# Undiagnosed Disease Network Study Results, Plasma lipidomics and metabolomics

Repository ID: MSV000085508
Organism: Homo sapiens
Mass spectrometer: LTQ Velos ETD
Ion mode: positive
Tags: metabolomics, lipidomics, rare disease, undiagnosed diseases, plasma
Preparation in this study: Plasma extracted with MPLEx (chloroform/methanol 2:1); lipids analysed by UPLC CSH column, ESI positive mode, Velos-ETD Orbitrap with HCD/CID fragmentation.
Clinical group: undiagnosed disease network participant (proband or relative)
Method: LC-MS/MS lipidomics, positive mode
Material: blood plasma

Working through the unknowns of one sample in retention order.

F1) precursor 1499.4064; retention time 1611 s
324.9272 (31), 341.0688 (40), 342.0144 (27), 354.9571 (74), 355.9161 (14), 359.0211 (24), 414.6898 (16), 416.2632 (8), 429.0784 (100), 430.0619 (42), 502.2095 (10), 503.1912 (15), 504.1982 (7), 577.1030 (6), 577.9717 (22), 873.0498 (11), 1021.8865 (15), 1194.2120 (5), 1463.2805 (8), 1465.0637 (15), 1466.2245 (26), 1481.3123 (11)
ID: Reads as siloxane background ion. A better scan would help confirm this.

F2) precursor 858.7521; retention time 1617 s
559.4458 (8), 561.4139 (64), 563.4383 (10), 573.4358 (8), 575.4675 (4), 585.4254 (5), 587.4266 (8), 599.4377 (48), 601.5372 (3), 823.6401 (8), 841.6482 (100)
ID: Ion formula C54H100NO6+; adduct and structure open. A better scan would help confirm this. Much of the strong signal is not assigned to this ion.

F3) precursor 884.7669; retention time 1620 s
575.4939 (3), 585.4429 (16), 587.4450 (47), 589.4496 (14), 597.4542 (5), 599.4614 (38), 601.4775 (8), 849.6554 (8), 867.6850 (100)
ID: Best ion formula, uncertain: C56H102NO6+. Much of the strong signal is not assigned to this ion.

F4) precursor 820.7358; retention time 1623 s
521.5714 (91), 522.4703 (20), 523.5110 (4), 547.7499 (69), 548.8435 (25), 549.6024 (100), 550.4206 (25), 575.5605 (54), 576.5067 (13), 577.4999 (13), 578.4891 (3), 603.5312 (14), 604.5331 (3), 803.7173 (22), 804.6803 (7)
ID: Best ion formula, uncertain: C51H98NO6+.

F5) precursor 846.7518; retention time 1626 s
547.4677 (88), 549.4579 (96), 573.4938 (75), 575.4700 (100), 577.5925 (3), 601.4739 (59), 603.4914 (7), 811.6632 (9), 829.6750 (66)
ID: Best ion formula, uncertain: C53H100NO6+.

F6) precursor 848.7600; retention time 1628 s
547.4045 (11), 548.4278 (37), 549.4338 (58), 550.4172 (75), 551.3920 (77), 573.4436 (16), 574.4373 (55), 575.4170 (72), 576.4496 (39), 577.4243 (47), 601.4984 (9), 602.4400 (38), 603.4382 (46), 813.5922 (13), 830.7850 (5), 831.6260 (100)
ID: Ion formula C53H100NO6+; adduct and structure open. What was isolated is the M+2 isotope of that ion.

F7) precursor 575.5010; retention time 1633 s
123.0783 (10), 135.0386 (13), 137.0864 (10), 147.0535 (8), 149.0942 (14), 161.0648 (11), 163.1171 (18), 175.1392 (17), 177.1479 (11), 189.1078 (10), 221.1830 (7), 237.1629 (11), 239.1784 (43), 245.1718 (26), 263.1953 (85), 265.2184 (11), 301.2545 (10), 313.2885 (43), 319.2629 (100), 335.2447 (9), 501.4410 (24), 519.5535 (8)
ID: Best ion formula, uncertain: C37H67O4+.

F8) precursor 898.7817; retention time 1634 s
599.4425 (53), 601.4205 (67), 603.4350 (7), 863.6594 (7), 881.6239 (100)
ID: Best ion formula, uncertain: C57H104NO6+. A better scan would help confirm this. Much of the strong signal is not assigned to this ion.

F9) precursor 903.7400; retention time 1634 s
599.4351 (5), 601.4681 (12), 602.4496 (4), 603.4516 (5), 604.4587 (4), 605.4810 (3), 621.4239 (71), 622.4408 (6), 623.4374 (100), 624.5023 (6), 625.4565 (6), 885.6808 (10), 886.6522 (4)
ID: Ion formula C57H100NaO6+; adduct and structure open. A better scan would help confirm this. Much of the strong signal is not assigned to this ion.

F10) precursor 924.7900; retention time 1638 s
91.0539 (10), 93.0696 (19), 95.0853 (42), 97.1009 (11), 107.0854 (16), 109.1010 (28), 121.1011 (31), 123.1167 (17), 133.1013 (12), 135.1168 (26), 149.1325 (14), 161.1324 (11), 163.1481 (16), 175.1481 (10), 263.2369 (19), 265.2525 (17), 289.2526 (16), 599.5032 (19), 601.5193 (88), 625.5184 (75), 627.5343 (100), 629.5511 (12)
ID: Best ion formula, uncertain: C59H104NO6+.

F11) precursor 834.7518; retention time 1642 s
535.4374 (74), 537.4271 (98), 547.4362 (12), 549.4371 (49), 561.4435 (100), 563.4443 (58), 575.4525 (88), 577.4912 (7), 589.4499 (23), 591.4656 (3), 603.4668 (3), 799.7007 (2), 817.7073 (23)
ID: Best ion formula, uncertain: C52H100NO6+. Much of the strong signal is not assigned to this ion.

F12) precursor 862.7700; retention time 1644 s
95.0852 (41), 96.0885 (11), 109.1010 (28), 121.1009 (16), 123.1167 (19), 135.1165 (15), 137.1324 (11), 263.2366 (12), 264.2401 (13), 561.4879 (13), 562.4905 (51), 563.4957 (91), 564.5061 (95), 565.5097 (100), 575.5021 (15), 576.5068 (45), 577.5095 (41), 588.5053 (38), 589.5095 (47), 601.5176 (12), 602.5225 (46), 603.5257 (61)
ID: Fragments with one fitting formula: 137.1324 C10H17+, 135.1165 C10H15+, 123.1167 C9H15+, 121.1009 C9H13+, 109.1010 C8H13+, 95.0852 C7H11+. Formula: undetermined. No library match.

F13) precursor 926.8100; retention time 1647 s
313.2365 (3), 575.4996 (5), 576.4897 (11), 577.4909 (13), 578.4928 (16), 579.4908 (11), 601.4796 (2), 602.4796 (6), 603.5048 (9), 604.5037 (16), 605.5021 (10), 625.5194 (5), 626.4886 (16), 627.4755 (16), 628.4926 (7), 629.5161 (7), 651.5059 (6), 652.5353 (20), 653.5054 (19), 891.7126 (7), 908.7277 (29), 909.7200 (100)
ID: Best ion formula, uncertain: C59H106NO6+. What was isolated is the M+2 isotope of that ion.

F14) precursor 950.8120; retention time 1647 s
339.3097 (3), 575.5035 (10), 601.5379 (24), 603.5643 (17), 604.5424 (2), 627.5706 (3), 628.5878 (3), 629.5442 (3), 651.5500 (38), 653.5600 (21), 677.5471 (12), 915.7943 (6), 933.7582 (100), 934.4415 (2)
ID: Best ion formula, uncertain: C61H108NO6+. A better scan would help confirm this.

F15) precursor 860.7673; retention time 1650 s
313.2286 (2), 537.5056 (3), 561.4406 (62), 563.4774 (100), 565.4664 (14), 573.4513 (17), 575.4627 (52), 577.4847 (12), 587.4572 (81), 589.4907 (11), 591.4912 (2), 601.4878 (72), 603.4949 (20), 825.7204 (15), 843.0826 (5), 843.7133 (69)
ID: Best ion formula, uncertain: C54H102NO6+. Much of the strong signal is not assigned to this ion.

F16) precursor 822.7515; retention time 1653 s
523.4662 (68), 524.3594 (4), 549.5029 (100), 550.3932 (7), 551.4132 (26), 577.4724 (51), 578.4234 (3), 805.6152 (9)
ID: Ion formula C51H100NO6+; adduct and structure open. A better scan would help confirm this. Much of the strong signal is not assigned to this ion.

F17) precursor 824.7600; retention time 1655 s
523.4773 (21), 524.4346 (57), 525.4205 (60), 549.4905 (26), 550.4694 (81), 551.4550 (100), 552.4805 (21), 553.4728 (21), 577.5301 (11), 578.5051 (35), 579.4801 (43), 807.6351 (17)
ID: Best ion formula, uncertain: C51H100NO6+. What was isolated is the M+2 isotope of that ion.

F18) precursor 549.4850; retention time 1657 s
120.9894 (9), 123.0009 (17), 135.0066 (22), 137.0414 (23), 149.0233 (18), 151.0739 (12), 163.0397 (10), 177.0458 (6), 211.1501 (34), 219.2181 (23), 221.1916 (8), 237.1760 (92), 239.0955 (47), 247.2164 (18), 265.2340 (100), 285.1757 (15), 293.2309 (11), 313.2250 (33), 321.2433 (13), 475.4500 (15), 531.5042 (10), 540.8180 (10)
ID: Ion formula C35H65O4+; adduct and structure open. A better scan would help confirm this. Much of the strong signal is not assigned to this ion.

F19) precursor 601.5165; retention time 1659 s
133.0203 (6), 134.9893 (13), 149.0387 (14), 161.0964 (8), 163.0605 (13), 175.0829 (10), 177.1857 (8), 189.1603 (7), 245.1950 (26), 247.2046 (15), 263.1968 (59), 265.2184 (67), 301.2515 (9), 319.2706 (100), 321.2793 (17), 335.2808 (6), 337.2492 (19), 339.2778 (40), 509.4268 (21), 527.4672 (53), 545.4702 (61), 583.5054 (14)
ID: Best ion formula, uncertain: C39H69O4+. A better scan would help confirm this. Much of the strong signal is not assigned to this ion.

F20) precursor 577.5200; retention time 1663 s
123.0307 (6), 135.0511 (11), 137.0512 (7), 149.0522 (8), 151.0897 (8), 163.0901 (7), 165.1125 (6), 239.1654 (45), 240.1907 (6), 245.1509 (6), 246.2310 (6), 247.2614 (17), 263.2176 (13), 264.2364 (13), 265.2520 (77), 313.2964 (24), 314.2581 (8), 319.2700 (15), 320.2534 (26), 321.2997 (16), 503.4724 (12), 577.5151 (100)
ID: Ion formula C37H69O4+; adduct and structure open. A better scan would help confirm this.

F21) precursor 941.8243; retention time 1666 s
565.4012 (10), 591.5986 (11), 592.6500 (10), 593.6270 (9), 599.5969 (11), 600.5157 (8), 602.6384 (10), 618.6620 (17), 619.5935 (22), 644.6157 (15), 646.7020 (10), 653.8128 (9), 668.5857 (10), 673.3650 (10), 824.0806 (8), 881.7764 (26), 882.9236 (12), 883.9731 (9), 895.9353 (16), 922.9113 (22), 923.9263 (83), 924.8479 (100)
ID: Ion formula C59H109N2O6+; adduct and structure open. This ion alone may not settle the call.

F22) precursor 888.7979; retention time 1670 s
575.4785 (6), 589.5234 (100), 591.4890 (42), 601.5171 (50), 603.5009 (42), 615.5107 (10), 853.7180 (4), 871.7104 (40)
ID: Ion formula C56H106NO6+; adduct and structure open.
